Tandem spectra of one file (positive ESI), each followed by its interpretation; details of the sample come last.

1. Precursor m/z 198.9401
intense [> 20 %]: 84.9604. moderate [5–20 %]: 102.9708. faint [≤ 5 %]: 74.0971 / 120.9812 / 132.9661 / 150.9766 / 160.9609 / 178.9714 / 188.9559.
Likely inorganic or metal-containing ion. Energy setting: 30.

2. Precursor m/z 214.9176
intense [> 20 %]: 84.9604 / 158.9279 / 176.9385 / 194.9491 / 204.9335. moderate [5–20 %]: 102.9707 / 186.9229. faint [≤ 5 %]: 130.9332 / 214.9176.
Likely inorganic or metal-containing ion. Energy setting: 30.

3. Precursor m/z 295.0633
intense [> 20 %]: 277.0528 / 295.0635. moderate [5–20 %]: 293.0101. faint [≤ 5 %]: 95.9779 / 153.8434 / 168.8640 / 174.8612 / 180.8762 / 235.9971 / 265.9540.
Mass differences fit H2O to 277.0528. Tentative formulas, best first: C17H12ClN2O+ (29% of fragment height). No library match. Energy setting: 30.

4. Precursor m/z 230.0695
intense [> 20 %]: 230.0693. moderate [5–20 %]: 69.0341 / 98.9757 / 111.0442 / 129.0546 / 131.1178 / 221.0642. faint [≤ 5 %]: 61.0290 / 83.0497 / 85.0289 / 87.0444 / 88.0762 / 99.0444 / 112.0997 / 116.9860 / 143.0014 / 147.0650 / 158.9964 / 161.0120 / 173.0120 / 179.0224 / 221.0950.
Low-mass fragments fit 111.0442 C6H7O2+, 99.0444 C5H7O2+, 88.0762 C4H10NO+, 87.0444 C4H7O2+, 85.0289 C4H5O2+, 83.0497 C5H7O+, 69.0341 C4H5O+, 61.0290 C2H5O2+. Formula: undetermined. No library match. Energy setting: 30.

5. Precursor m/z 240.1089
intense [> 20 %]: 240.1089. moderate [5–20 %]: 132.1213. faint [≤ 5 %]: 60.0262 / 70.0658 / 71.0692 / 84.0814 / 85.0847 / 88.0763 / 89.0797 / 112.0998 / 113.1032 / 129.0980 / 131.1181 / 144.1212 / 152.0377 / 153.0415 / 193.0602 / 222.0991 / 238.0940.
Ion formula C8H19N2O4S+; adduct and structure open. The selected precursor is its M+1 isotope peak. Energy setting: 30.

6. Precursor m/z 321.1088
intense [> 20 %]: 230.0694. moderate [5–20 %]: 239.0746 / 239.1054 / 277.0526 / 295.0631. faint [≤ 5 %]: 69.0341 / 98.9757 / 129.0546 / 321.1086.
Tentative formulas, best first: C15H17N2O6+ (48% of fragment height). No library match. Energy setting: 30.

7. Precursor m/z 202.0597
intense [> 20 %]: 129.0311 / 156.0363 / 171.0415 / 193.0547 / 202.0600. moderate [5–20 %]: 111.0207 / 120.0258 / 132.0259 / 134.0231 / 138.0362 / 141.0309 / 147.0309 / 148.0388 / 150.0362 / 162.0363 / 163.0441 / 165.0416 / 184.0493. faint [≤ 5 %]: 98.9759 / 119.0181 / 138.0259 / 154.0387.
Mass differences fit H2O to 184.0493. Formula: undetermined. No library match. Energy setting: 30.

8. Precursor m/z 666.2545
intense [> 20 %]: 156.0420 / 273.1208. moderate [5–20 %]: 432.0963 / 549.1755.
Tentative formulas, best first: C27H44N3O14S+ (100% of fragment height). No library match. Energy setting: 30.

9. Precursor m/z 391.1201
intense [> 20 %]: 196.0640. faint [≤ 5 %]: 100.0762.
Tentative composition C12H27N2O8S2+. Energy setting: 30.

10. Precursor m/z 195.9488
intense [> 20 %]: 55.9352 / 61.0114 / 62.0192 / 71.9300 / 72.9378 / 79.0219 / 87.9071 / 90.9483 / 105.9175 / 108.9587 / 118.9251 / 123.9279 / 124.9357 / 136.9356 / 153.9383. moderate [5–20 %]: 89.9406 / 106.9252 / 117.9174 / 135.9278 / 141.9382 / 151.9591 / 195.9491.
Likely inorganic or metal-containing ion. Energy setting: 30.

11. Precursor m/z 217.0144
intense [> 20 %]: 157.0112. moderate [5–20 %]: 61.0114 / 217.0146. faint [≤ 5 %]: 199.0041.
Tentative composition C6H10NaO5S+. The call may need more than this one scan. Energy setting: 30.

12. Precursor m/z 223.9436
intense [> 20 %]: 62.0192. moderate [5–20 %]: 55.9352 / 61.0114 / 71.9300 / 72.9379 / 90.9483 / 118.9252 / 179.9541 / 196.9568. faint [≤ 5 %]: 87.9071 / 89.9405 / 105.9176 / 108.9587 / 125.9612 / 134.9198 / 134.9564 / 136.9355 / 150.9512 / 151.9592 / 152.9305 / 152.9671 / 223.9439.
Likely inorganic or metal-containing ion. Energy setting: 30.

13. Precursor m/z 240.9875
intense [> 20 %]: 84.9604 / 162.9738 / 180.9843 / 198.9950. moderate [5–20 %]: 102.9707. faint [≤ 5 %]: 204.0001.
Likely inorganic or metal-containing ion. Energy setting: 30.

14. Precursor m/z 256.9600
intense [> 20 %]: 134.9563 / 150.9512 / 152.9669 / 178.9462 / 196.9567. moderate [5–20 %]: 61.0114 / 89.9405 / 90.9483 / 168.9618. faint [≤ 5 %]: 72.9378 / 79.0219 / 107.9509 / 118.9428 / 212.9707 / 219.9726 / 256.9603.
Likely inorganic or metal-containing ion. Energy setting: 30.

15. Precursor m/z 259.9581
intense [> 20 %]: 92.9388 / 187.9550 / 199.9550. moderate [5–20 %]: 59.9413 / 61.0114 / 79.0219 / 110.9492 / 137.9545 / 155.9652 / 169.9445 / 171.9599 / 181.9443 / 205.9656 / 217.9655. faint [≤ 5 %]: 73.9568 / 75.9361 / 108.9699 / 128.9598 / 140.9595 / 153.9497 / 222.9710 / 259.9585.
Likely inorganic or metal-containing ion. Energy setting: 30.

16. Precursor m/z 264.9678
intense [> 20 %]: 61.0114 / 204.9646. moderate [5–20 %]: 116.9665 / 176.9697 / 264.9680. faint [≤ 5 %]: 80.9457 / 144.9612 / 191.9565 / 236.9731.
Likely inorganic or metal-containing ion. Energy setting: 30.

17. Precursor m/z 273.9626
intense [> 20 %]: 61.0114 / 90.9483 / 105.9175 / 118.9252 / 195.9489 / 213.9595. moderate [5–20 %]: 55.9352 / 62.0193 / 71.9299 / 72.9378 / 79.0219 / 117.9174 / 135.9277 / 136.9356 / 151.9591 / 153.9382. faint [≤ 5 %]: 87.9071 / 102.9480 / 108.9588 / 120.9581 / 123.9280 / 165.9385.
Likely inorganic or metal-containing ion. Energy setting: 30.

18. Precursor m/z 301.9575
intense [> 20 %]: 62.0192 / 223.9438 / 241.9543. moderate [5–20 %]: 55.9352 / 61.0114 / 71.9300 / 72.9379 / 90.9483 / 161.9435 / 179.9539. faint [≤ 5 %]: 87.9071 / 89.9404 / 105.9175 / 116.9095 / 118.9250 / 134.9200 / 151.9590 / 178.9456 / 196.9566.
Likely inorganic or metal-containing ion. Energy setting: 30.

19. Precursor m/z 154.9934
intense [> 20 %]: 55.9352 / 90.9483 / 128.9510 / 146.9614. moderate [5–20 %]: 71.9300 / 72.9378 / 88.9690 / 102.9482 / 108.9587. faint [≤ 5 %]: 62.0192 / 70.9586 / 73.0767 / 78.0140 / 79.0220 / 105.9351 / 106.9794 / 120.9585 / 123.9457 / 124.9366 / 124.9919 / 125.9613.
Likely inorganic or metal-containing ion. Energy setting: 30.

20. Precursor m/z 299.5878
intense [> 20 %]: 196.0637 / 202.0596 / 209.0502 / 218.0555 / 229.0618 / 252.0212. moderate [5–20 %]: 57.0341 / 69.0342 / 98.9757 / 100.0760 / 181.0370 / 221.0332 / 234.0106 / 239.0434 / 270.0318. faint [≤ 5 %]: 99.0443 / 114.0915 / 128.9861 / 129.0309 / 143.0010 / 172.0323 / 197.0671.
Low-mass fragments fit 57.0341 C3H5O+. Formula: undetermined. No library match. Energy setting: 30.

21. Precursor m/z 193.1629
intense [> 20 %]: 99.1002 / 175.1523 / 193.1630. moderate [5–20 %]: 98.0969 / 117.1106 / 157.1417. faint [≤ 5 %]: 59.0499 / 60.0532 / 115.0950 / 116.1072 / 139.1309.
Mass differences fit H2O to 175.1523, 2 H2O to 157.1417. Ion formula C9H22NO3+; adduct and structure open. The selected precursor is its M+1 isotope peak. Energy setting: 30.

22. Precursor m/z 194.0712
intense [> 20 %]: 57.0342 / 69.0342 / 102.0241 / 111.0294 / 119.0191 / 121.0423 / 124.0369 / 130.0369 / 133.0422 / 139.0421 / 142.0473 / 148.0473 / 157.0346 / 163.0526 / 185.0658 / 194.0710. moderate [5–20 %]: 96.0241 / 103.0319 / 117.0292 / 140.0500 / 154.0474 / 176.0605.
Mass differences fit H2O to 176.0605. Low-mass fragments fit 69.0342 C4H5O+. Formula: undetermined. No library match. Energy setting: 30.
